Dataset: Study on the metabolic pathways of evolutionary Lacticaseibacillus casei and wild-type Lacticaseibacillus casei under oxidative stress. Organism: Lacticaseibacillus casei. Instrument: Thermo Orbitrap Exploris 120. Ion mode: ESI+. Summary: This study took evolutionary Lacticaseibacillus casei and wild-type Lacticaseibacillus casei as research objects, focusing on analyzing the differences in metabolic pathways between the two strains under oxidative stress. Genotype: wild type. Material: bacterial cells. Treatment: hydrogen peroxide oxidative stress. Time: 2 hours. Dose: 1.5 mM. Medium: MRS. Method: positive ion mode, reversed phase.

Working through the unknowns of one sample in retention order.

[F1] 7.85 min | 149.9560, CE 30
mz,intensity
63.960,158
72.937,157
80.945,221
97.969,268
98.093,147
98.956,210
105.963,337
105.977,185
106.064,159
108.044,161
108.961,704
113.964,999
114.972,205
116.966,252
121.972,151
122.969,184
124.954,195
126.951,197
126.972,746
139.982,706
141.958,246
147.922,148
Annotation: Reads as inorganic or metal-containing ion. Estimated probability 0.80.

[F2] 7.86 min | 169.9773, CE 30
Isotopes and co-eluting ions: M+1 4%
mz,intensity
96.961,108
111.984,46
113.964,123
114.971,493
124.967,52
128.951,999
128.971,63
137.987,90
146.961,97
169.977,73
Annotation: Reads as inorganic or metal-containing ion. Estimated probability 0.80.

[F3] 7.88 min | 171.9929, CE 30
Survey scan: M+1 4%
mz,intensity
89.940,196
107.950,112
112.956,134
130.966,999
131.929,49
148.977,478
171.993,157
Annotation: Reads as inorganic or metal-containing ion. Estimated probability 0.80.

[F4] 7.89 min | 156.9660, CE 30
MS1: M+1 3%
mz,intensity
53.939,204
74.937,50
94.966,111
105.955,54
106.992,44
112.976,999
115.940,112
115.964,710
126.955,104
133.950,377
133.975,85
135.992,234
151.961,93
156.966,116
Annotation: Reads as inorganic or metal-containing ion. Estimated probability 0.80.

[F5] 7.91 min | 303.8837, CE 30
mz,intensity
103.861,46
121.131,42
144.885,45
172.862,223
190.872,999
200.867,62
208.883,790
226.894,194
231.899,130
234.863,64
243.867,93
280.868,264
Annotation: Reads as inorganic or metal-containing ion. Estimated probability 0.80.

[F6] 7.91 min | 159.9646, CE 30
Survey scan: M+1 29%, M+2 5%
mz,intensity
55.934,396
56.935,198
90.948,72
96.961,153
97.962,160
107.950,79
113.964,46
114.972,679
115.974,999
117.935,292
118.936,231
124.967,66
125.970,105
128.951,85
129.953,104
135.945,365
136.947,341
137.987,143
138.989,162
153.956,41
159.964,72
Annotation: Reads as inorganic or metal-containing ion. Estimated probability 0.80.

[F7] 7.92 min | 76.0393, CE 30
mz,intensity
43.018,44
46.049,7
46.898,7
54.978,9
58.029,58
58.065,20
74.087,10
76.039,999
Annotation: Best ion formula, uncertain: C2H6NO2+. This spectrum alone may not be enough to confirm it.

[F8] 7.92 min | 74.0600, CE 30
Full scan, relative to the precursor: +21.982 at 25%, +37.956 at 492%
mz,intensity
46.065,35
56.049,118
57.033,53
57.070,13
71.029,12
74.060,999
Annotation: Main product ions: 57.033 C3H5O+, 56.049 C3H6N+, 46.065 C2H8N+. C3H8NO+; most likely C3H7NO as [M+H]+. No structure assigned. Estimated probability 0.88.
Structure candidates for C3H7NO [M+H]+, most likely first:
  Aminoacetone, CC(=O)CN, p=22%
  Propanamide, CCC(N)=O, p=9%
  2-aminoprop-2-en-1-ol, C=C(N)CO, p=3%
  something else, p=66%
